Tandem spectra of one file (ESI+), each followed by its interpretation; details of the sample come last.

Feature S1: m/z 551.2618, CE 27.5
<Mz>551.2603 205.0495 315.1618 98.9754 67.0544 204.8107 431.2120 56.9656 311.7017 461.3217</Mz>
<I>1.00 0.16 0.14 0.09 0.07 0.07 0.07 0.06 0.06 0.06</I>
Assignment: Ion formula probably C30H40NaO8+.

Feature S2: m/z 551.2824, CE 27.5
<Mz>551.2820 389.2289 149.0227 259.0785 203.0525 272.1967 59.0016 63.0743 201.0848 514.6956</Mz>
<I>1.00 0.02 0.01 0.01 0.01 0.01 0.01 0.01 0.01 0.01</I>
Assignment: Ion formula probably C27H44NaO10+.
Candidates for C27H44O10 [M+Na]+, with the chance of each: 0.27 CCC=CCC1C(=O)C=CC1CCCCCCCC(=O)OCC(O)COC1OC(CO)C(O)C(O)C1O | 0.03 CCC=CCC1C(=O)C=CC1CCCCCCCC(=O)OC(CO)COC1OC(CO)C(O)C(O)C1O (in silico) | 0.70 not listed
Assigned peaks: 551.2820 precursor | 389.2289 C21H34NaO5+ loss of C6H10O5 | 259.0785 C9H16NaO7+ | 203.0525 C6H12NaO6+ | 149.0227 C8H5O3+

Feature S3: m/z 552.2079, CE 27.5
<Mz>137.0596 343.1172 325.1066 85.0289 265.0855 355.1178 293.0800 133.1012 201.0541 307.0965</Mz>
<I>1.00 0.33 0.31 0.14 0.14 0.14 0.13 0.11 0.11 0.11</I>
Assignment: Tentatively Aegineoside, COc1cc(C2Oc3c(OC)cc(C=CC(=O)O)cc3C2CO)ccc1OC1OC(CO)C(O)C(O)C1O or a related isomer (C26H30O12, [M+NH4]+). Likely class: 2-arylbenzofuran flavonoids.
Assigned peaks: 355.1178 C20H19O6+ loss of C6H15NO6 | 343.1172 C19H19O6+ | 325.1066 C19H17O5+ | 293.0800 C18H13O4+ | 265.0855 C17H13O3+ | 201.0541 C12H9O3+ | 137.0596 C8H9O2+ | 133.1012 C10H13+ | 85.0289 C4H5O2+

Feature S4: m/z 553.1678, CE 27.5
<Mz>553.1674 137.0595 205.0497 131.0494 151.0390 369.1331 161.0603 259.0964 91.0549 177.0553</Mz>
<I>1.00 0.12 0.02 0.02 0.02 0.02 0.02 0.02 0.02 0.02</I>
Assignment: Ion formula probably C27H30NaO11+.
Assigned peaks: 553.1674 precursor | 259.0964 C15H15O4+ | 205.0497 C11H9O4+ | 177.0553 C10H9O3+ | 161.0603 C10H9O2+ | 151.0390 C8H7O3+ | 137.0595 C8H9O2+ | 131.0494 C9H7O+ | 91.0549 C7H7+

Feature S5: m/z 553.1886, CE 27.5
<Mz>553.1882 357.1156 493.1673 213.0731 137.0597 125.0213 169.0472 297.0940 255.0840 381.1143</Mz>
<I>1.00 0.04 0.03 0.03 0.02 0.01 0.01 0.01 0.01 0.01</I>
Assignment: Ion formula probably C24H34NaO13+.
Assigned peaks: 553.1882 precursor | 493.1673 C22H30NaO11+ loss of C2H4O2 | 381.1143 C16H22NaO9+ loss of C8H12O4 | 357.1156 C14H22NaO9+ loss of C10H12O4 | 297.0940 C12H18NaO7+ | 255.0840 C10H16NaO6+ | 213.0731 C8H14NaO5+ | 169.0472 C6H10NaO4+ | 137.0597 C8H9O2+ | 125.0213 C4H6NaO3+

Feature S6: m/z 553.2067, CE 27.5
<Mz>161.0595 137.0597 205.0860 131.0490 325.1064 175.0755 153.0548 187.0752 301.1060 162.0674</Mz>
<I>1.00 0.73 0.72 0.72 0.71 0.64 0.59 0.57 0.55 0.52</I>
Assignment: Ion formula probably C30H33O10+.
Assigned peaks: 325.1064 C19H17O5+ | 301.1060 C17H17O5+ | 205.0860 C12H13O3+ | 187.0752 C12H11O2+ | 175.0755 C11H11O2+ | 162.0674 C10H10O2+• | 161.0595 C10H9O2+ | 153.0548 C8H9O3+ | 137.0597 C8H9O2+ | 131.0490 C9H7O+

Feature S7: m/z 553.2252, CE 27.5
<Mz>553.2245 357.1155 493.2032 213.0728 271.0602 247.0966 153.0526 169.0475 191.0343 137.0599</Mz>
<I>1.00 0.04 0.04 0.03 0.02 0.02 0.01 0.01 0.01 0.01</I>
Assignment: Ion formula probably C25H38NaO12+.
Assigned peaks: 553.2245 precursor | 493.2032 C23H34NaO10+ loss of C2H4O2 | 357.1155 C14H22NaO9+ loss of C11H16O3 | 271.0602 C15H11O5+ | 247.0966 C14H15O4+ | 213.0728 C8H14NaO5+ | 191.0343 C10H7O4+ | 169.0475 C6H10NaO4+ | 153.0526 C6H10NaO3+ | 137.0599 C8H9O2+

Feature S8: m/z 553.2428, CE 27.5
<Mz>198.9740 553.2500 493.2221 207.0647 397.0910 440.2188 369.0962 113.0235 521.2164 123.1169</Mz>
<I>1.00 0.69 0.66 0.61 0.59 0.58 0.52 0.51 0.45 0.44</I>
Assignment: Losses from the precursor: CH4O to 521.2164, C2H4O2 to 493.2221. By mass alone: 123.1169 C9H15+, 113.0235 C5H5O3+. No formula scored well. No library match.

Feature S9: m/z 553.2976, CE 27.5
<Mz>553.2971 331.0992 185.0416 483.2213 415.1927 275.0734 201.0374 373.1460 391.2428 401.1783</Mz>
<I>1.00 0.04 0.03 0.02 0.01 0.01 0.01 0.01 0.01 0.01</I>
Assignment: Tentatively the lipid MGMG 18:3;O (C27H46O10, [M+Na]+).
Assigned peaks: 553.2971 precursor | 483.2213 C22H36NaO10+ loss of C5H10 | 415.1927 C18H32NaO9+ loss of C9H14O | 401.1783 C17H30NaO9+ loss of C10H16O | 373.1460 C15H26NaO9+ loss of C12H20O | 331.0992 C12H20NaO9+ | 275.0734 C9H16NaO8+ | 201.0374 C6H10NaO6+ | 185.0416 C6H10NaO5+

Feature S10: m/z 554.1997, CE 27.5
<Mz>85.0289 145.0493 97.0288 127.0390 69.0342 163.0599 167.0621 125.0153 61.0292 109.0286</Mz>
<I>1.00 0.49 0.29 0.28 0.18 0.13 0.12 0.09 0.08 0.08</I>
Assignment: Tentative formulas, best first: C22H37NO13P+, score 0.58. Assuming C22H37NO13P+: fragments: 163.0599 C6H11O5+, 145.0493 C6H9O4+, 127.0390 C6H7O3+, 109.0286 C6H5O2+, 97.0288 C5H5O2+, 85.0289 C4H5O2+, 69.0342 C4H5O+, 61.0292 C2H5O2+. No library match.

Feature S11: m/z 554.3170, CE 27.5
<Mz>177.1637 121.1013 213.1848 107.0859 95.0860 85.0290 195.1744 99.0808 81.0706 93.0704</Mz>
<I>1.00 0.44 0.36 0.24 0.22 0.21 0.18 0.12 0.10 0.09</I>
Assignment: Tentatively CC1=C(CCC(C)OC2OC(CO)C(O)C(O)C2O)C(C)(C)CC(OC2OC(CO)C(O)C(O)C2O)C1 or a related isomer (C25H44O12, [M+NH4]+).
Assigned peaks: 213.1848 C13H25O2+ | 195.1744 C13H23O+ | 177.1637 C13H21+ | 121.1013 C9H13+ | 107.0859 C8H11+ | 99.0808 C6H11O+ | 95.0860 C7H11+ | 93.0704 C7H9+ | 85.0290 C4H5O2+ | 81.0706 C6H9+

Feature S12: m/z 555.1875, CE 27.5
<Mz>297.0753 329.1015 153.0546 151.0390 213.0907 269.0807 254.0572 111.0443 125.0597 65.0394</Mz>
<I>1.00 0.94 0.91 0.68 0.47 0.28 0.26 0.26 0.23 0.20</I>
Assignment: By mass alone: 125.0597 C7H9O2+, 111.0443 C6H7O2+, 65.0394 C5H5+. Tentative formulas, best first: C29H31O11+, score 0.33. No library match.

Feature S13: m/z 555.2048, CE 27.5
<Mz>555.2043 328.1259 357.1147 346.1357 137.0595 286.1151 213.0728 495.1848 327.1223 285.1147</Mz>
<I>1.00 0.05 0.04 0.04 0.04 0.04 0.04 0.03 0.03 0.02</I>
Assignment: Losses from the precursor: C2H4O2 to 495.1848. Tentative formulas, best first: C21H35N2O15+, score 0.17. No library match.

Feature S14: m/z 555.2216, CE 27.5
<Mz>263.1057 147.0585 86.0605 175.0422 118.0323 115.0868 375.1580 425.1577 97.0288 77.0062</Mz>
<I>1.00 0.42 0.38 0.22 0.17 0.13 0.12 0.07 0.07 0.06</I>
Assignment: Losses from the precursor: C6H12O6 to 375.1580. By mass alone: 115.0868 C5H11N2O+, 97.0288 C5H5O2+, 86.0605 C4H8NO+. Tentative formulas, best first: C22H39N2O12S+, score 0.08. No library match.

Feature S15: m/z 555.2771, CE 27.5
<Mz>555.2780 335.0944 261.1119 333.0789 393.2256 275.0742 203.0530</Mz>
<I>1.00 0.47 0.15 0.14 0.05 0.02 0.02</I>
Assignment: Ion C26H44NaO11+, likely [M+Na]+ of C26H44O11; structure open.
Assigned peaks: 555.2780 precursor | 393.2256 C20H34NaO6+ loss of C6H10O5 | 335.0944 C11H20NaO10+ | 333.0789 C11H18NaO10+ | 275.0742 C9H16NaO8+ | 261.1119 C15H17O4+

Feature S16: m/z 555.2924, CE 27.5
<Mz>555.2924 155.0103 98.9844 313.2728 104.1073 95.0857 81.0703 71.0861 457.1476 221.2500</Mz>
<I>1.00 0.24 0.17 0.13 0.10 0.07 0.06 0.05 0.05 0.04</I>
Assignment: Tentatively the lipid LPI 16:0 (C25H49O12P, [M+H-H2O]+).
Assigned peaks: 555.2924 precursor | 313.2728 C19H37O3+ | 155.0103 C3H8O5P+ | 98.9844 H4O4P+ | 95.0857 C7H11+ | 81.0703 C6H9+ | 71.0861 C5H11+

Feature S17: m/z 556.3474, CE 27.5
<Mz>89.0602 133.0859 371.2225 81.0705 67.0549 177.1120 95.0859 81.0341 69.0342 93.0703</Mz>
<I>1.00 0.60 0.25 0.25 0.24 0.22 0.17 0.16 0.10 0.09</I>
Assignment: Ion formula probably C29H50NO9+.
Assigned peaks: 177.1120 C8H17O4+ | 133.0859 C6H13O3+ | 95.0859 C7H11+ | 93.0703 C7H9+ | 89.0602 C4H9O2+ | 81.0705 C6H9+ | 81.0341 C5H5O+ | 69.0342 C4H5O+ | 67.0549 C5H7+

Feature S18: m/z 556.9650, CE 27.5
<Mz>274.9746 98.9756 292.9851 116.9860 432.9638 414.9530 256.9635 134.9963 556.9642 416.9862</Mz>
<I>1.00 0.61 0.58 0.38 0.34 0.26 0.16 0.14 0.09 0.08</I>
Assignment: Reads as inorganic or metal-containing ion.

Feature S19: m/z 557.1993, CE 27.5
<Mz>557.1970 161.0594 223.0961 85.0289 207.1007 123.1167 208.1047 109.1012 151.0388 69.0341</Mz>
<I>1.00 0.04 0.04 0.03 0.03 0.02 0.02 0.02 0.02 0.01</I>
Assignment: By mass alone: 123.1167 C9H15+, 109.1012 C8H13+, 85.0289 C4H5O2+, 69.0341 C4H5O+. No formula scored well. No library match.

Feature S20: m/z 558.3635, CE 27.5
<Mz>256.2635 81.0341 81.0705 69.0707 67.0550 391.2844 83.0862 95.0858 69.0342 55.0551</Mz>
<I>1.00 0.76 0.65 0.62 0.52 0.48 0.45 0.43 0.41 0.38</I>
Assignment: Ion formula probably C29H52NO9+.
Assigned peaks: 391.2844 C24H39O4+ loss of C5H13NO5 | 256.2635 C16H34NO+ | 95.0858 C7H11+ | 83.0862 C6H11+ | 81.0705 C6H9+ | 81.0341 C5H5O+ | 69.0707 C5H9+ | 69.0342 C4H5O+ | 67.0550 C5H7+ | 55.0551 C4H7+

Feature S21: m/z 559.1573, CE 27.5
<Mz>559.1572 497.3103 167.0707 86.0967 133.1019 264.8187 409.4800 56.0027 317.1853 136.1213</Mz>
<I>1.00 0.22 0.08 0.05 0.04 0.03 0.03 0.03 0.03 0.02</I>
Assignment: By mass alone: 133.1019 C10H13+, 86.0967 C5H12N+. Commonly read as 86.0967 (leucine or isoleucine immonium), though other structures fit. No formula scored well. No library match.

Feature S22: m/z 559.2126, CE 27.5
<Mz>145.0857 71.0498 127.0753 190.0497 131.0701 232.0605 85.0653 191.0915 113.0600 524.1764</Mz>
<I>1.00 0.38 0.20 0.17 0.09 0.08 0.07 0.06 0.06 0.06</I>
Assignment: Tentative formulas, best first: C24H35N2O13+, score 0.67. Assuming C24H35N2O13+: peaks explained: 524.1764 C24H30NO12+, 232.0605 C12H10NO4+, 191.0915 C8H15O5+, 190.0497 C10H8NO3+, 145.0857 C7H13O3+, 131.0701 C6H11O3+, 127.0753 C7H11O2+, 113.0600 C6H9O2+, 85.0653 C5H9O+, 71.0498 C4H7O+. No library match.

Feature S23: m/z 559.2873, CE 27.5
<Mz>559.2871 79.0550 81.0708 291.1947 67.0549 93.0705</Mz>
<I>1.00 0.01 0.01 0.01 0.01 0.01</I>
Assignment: Ion formula probably C29H44NaO9+.
Assigned peaks: 559.2871 precursor | 93.0705 C7H9+ | 81.0708 C6H9+ | 79.0550 C6H7+ | 67.0549 C5H7+

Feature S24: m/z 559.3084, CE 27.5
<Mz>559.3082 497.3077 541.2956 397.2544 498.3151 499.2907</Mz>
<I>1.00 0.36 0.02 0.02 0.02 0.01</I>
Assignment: Tentative formulas, best first: C23H47N2O13+, score 0.24. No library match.

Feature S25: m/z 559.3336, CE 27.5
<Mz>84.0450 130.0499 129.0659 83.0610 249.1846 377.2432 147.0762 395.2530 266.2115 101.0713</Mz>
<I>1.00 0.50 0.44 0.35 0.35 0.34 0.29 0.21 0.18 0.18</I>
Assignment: Ion formula probably C26H47N4O9+. Likely class: Carboxylic acids and derivatives.
Assigned peaks: 395.2530 C21H35N2O5+ loss of C5H12N2O4 | 377.2432 C21H33N2O4+ loss of C5H14N2O5 | 266.2115 C16H28NO2+ | 249.1846 C16H25O2+ | 147.0762 C5H11N2O3+ | 130.0499 C5H8NO3+ | 129.0659 C5H9N2O2+ | 101.0713 C4H9N2O+ | 84.0450 C4H6NO+ | 83.0610 C4H7N2+

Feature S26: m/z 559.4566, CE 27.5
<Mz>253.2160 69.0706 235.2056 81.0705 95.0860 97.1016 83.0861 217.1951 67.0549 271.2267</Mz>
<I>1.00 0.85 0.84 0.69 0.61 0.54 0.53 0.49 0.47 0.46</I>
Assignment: Tentative formulas, best first: C32H63O7+, score 0.83. Top candidate: [M+H]+ of C32H62O7. Assuming C32H63O7+: fragment formulas: 271.2267 C16H31O3+, 253.2160 C16H29O2+, 235.2056 C16H27O+, 217.1951 C16H25+, 97.1016 C7H13+, 95.0860 C7H11+, 83.0861 C6H11+, 81.0705 C6H9+, 69.0706 C5H9+, 67.0549 C5H7+. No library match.

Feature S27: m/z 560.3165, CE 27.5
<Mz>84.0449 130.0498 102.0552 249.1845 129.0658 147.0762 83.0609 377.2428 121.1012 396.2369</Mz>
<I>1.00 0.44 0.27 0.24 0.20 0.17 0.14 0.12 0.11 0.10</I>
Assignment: Ion formula probably C26H46N3O10+. Likely class: Carboxylic acids and derivatives.
Assigned peaks: 396.2369 C21H34NO6+ loss of C5H12N2O4 | 377.2428 C21H33N2O4+ loss of C5H13NO6 | 249.1845 C16H25O2+ | 147.0762 C5H11N2O3+ | 130.0498 C5H8NO3+ | 129.0658 C5H9N2O2+ | 121.1012 C9H13+ | 102.0552 C4H8NO2+ | 84.0449 C4H6NO+ | 83.0609 C4H7N2+

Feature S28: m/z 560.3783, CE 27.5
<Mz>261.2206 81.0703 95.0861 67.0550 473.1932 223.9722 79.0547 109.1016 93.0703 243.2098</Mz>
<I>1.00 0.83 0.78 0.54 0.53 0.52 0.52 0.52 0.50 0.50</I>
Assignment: Tentative formulas, best first: C29H54NO9+, score 0.53. Assuming C29H54NO9+: peaks explained: 261.2206 C18H29O+, 109.1016 C8H13+, 95.0861 C7H11+, 93.0703 C7H9+, 81.0703 C6H9+, 79.0547 C6H7+, 67.0550 C5H7+. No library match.

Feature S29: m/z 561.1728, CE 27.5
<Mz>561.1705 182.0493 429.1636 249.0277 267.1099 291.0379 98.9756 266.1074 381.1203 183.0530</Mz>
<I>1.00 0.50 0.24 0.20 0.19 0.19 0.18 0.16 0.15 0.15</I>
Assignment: Tentative formulas, best first: C18H35N4O12P2+, score 0.11. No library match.

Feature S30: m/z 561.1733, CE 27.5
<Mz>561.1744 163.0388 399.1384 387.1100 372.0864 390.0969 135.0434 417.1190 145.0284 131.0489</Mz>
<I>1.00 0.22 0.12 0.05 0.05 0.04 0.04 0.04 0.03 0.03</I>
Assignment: No formula scored well. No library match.

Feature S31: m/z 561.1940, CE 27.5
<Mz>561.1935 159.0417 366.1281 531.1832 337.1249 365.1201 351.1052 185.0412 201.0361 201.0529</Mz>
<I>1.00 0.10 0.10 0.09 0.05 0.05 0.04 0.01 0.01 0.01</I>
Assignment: Ion C26H34NaO12+, likely [M+Na]+ of C26H34O12; structure open.
Candidates for C26H34O12 [M+Na]+, with the chance of each: 0.14 COc1cc(C(=O)C(CO)Oc2ccc(CCCOC3OC(CO)C(O)C(O)C3O)cc2OC)ccc1O (in silico) | 0.86 not listed
Assigned peaks: 561.1935 precursor | 531.1832 C25H32NaO11+ loss of CH2O | 366.1281 C16H23NaO8+• | 365.1201 C16H22NaO8+ loss of C10H12O4 | 351.1052 C15H20NaO8+ | 337.1249 C15H22NaO7+ | 201.0529 C10H10NaO3+ | 159.0417 C8H8NaO2+

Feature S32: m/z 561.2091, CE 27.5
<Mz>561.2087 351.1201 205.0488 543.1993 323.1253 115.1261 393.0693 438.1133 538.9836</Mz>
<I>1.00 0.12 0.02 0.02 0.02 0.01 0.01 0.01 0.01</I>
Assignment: Ion formula probably C30H34NaO9+.
Assigned peaks: 561.2087 precursor | 543.1993 C30H32NaO8+ loss of H2O | 351.1201 C19H20NaO5+ | 323.1253 C18H20NaO4+ | 205.0488 C11H9O4+

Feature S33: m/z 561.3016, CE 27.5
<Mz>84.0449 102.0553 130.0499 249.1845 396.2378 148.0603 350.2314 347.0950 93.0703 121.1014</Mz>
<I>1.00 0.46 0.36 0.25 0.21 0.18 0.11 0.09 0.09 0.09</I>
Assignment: Ion formula probably C26H45N2O11+. Likely class: Carboxylic acids and derivatives.
Assigned peaks: 396.2378 C21H34NO6+ loss of C5H11NO5 | 350.2314 C20H32NO4+ | 249.1845 C16H25O2+ | 148.0603 C5H10NO4+ | 130.0499 C5H8NO3+ | 121.1014 C9H13+ | 102.0553 C4H8NO2+ | 93.0703 C7H9+ | 84.0449 C4H6NO+

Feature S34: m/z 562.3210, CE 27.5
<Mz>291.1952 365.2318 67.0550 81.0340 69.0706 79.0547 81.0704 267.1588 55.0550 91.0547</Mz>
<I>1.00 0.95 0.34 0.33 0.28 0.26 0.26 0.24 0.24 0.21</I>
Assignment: Ion C27H48NO11+, likely [M+NH4]+ of C27H44O11; structure open.
Assigned peaks: 365.2318 C21H33O5+ loss of C6H15NO6 | 291.1952 C18H27O3+ | 267.1588 C15H23O4+ | 91.0547 C7H7+ | 81.0704 C6H9+ | 81.0340 C5H5O+ | 79.0547 C6H7+ | 69.0706 C5H9+ | 67.0550 C5H7+ | 55.0550 C4H7+

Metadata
Study organism: Clematis chinensis
MS platform: Q Exactive
Study: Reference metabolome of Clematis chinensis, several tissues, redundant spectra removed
